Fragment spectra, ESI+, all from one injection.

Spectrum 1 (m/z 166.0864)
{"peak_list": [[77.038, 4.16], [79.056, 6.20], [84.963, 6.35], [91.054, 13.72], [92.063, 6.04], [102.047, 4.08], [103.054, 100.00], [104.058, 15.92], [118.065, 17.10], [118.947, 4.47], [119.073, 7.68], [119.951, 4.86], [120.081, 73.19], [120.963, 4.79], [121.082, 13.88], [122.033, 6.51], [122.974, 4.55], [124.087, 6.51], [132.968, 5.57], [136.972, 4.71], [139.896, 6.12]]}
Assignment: [M+H]+ of C9H11NO2, probably Phenylalanine, NC(Cc1ccccc1)C(=O)O. Likely class: Carboxylic acids and derivatives. A better scan would help confirm this. RT = 0.7 min.
Annotated peaks: 120.081 = C8H10N+ phenylalanine immonium; 118.065 = C8H8N+ (loss of CH4O2); 103.054 = C8H7+ (loss of CH5NO2); 91.054 = C7H7+ benzyl/tropylium; 77.038 = C6H5+ phenyl
Chance of each structure for C9H11NO2 [M+H]+: Phenylalanine, NC(Cc1ccccc1)C(=O)O (81%); none of these (19%)

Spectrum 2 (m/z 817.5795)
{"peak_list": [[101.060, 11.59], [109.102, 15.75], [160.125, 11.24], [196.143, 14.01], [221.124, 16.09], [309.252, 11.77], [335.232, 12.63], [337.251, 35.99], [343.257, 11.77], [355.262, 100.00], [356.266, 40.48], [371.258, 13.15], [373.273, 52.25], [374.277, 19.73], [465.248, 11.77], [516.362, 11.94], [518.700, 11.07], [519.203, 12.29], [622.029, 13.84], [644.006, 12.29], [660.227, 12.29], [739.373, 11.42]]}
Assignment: Ion formula C48H81O10+; adduct and structure open. RT = 5.0 min

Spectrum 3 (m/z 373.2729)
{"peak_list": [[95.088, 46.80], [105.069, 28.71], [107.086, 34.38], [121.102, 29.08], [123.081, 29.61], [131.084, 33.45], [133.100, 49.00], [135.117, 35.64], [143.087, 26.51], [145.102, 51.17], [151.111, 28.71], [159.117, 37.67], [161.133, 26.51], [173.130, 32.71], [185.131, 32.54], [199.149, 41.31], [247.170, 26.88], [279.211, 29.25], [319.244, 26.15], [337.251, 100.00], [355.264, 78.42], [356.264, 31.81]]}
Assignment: Ion formula C24H37O3+; adduct and structure open. RT = 5.8 min

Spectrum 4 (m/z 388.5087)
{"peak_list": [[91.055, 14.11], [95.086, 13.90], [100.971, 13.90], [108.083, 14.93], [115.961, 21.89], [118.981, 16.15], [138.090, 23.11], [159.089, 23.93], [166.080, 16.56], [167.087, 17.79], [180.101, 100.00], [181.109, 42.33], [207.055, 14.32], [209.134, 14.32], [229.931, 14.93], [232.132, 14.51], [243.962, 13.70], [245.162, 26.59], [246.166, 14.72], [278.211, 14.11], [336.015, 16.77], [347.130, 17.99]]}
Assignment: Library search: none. No formula scored well. Fragments with one fitting formula: 95.086 C7H11+. RT = 3.8 min

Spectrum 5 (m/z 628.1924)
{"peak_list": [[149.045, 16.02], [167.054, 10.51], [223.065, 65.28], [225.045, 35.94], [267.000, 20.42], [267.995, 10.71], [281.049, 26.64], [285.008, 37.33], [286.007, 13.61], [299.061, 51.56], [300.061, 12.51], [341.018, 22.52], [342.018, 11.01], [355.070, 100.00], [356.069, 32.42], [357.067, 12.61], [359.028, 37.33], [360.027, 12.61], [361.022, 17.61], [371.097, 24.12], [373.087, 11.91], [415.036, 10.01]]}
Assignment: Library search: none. No formula scored well. Fragments with one fitting formula: 149.045 C5H9O5+. RT = 9.3 min

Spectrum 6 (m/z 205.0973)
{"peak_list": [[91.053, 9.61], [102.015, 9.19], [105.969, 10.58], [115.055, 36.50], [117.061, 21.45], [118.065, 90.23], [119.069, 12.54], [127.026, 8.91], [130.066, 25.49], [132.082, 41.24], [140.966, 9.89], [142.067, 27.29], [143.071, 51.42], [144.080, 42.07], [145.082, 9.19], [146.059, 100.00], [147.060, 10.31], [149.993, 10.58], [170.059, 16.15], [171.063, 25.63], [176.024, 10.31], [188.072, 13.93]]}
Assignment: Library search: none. No formula scored well. Losses from the precursor: NH3 to 188.072, C2H5NO2 to 130.066. Fragments with one fitting formula: 118.065 C8H8N+. RT = 2.2 min

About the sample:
Organism or sample type: Rattus norvegicus
Instrument: maXis
Material: feces
Method: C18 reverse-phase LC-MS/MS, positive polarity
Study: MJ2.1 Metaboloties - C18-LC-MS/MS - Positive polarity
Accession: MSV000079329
